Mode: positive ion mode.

{"id": 1, "parentMz": 333.2768, "charge": "1+", "mz": [333.2759, 117.1365, 106.9205, 91.0542, 89.0600, 85.1014], "RelativeIntensity": [1.00, 0.06, 0.05, 0.06, 0.19, 0.06], "annotation": ["precursor", "", "", "C7H7+", "", "C6H13+"]}
Result: Tentatively the lipid FA 18:1 ethyl ester (C20H38O2, [M+Na]+). Eluted at 455 s.

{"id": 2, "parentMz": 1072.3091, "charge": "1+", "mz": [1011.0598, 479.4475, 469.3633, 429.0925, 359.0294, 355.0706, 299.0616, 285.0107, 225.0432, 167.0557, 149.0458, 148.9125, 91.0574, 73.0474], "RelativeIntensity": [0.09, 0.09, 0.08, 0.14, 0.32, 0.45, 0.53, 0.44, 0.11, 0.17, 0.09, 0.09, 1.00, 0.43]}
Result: Likely siloxane background ion. Eluted at 690 s.

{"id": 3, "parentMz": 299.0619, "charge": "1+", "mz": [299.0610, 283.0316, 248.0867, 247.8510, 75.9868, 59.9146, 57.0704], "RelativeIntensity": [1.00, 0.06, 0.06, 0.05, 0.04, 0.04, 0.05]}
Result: Likely metal adduct ion. A better scan would help confirm this. Eluted at 454 s.

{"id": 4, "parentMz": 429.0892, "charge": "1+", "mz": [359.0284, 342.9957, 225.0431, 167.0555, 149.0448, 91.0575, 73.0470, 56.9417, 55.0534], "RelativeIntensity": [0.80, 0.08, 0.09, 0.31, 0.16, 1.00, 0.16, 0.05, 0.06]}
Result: Likely siloxane background ion. Eluted at 615 s.

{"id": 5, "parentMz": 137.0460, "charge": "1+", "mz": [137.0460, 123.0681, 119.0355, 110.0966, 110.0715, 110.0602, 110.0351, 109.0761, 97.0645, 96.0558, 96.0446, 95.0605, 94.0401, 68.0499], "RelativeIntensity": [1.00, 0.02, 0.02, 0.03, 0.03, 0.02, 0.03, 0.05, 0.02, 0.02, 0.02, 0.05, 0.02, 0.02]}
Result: Likely formula C5H4N4O ([M+H]+, ion C5H5N4O+). Eluted at 704 s.

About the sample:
Instrument: Q Exactive
Material: Sigma chemical standard mixture
Run type: standard
Method: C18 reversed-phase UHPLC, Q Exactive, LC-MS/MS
Title: ONR - Primary - Standards
MassIVE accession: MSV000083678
